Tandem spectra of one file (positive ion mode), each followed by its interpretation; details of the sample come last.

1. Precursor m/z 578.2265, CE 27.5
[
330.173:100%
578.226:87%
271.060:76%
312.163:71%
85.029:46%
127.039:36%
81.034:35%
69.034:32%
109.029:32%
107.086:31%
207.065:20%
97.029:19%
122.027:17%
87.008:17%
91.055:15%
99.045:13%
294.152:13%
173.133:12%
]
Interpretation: Best ion formula, uncertain: C25H40NO12S+. (p = 0.59).

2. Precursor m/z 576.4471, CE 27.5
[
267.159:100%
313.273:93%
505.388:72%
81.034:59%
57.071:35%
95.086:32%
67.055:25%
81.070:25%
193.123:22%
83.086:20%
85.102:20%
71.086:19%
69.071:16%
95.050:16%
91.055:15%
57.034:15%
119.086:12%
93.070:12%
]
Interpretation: Best ion formula, uncertain: C31H62NO8+.

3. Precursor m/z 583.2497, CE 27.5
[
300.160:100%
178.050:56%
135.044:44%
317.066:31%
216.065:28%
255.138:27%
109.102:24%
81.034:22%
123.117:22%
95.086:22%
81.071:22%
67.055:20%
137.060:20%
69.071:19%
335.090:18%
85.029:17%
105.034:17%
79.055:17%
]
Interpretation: Low-mass fragments fit 137.060 C8H9O2+, 123.117 C9H15+, 109.102 C8H13+, 95.086 C7H11+, 85.029 C4H5O2+, 79.055 C6H7+.

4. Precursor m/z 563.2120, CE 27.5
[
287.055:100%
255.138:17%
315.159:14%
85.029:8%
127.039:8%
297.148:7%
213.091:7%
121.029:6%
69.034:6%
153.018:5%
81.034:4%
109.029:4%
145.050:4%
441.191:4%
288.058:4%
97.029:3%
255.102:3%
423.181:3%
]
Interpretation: C28H35O12+; most likely C28H34O12 as [M+H]+. No structure assigned. (p = 0.80).

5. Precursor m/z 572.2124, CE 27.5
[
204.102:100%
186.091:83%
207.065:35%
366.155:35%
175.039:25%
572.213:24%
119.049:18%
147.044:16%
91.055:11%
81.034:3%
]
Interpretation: Low-mass fragments fit 91.055 C7H7+. Ranked ion formulas (unconfirmed): C29H34NO11+ (86% of fragment height).

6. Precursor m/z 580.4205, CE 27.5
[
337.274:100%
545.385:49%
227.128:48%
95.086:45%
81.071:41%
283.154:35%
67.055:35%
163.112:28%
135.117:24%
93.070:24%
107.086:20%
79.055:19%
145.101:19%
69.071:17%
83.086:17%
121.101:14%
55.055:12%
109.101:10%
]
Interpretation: Precursor loses H2O + NH3 to 545.385. Best ion formula, uncertain: C33H58NO7+.

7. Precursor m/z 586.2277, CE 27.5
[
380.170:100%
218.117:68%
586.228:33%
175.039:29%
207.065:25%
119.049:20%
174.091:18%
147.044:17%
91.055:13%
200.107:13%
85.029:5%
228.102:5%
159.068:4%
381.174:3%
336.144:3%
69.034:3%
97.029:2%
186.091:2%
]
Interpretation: Low-mass fragments fit 91.055 C7H7+, 85.029 C4H5O2+. Ranked ion formulas (unconfirmed): C30H36NO11+ (91% of fragment height).

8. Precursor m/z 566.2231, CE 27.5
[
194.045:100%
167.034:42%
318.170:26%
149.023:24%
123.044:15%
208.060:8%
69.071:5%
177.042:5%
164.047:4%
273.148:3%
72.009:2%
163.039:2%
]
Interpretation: Best ion formula, uncertain: C27H36NO12+. (p = 0.55).

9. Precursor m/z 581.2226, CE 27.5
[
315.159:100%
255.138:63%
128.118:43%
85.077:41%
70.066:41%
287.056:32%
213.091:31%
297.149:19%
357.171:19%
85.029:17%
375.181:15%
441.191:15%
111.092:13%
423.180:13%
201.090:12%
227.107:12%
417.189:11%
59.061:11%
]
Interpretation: Low-mass fragments fit 128.118 C6H14N3+, 111.092 C6H11N2+, 85.029 C4H5O2+.

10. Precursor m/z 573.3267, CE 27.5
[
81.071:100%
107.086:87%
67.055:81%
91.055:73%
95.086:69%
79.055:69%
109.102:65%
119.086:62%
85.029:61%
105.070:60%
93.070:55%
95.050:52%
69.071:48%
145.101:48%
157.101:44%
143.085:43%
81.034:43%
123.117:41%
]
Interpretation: Low-mass fragments fit 145.101 C11H13+, 119.086 C9H11+, 109.102 C8H13+, 107.086 C8H11+, 105.070 C8H9+, 95.086 C7H11+, 95.050 C6H7O+, 93.070 C7H9+.

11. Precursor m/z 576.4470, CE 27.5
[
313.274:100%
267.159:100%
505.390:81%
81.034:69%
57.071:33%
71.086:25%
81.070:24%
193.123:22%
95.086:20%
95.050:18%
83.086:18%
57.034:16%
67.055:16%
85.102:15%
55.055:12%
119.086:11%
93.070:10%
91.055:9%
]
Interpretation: Best ion formula, uncertain: C31H62NO8+.

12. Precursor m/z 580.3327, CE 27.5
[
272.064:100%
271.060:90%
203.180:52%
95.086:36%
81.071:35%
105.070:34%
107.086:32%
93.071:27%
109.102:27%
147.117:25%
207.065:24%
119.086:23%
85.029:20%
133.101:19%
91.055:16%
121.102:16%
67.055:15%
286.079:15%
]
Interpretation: Best ion formula, uncertain: C27H50NO12+. (p = 0.82).
Possible structures for C27H46O12 [M+NH4]+ (probability): C=CC(=C)CCC=C(C)CCC(OC1OC(CO)C(OC2OC(CO)C(O)C(O)C2O)C(O)C1O)C(C)(C)O 14% | something else 86%

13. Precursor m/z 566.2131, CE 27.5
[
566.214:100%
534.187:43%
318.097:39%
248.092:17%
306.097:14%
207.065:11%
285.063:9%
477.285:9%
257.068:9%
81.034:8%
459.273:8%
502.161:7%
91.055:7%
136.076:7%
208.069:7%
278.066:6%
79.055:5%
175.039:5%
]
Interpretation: Precursor loses CH4O to 534.187. Low-mass fragments fit 136.076 C8H10NO+.

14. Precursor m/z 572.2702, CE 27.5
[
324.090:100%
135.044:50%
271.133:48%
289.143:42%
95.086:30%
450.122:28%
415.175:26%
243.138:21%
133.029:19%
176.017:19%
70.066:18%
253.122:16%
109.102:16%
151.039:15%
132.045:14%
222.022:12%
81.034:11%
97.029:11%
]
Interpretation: Low-mass fragments fit 109.102 C8H13+, 97.029 C5H5O2+, 95.086 C7H11+.

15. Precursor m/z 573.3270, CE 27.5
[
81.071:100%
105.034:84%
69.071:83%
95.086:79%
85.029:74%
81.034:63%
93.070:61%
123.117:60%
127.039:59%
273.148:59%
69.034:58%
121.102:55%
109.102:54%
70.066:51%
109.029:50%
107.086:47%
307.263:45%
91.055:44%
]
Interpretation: Low-mass fragments fit 127.039 C6H7O3+, 123.117 C9H15+, 121.102 C9H13+, 109.102 C8H13+, 109.029 C6H5O2+, 107.086 C8H11+, 95.086 C7H11+, 93.070 C7H9+.

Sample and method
Species named by the depositors: Citrus trifoliata
Mass spectrometer: Q Exactive
Dataset: Reference metabolome of Citrus trifoliata, several tissues, redundant spectra removed
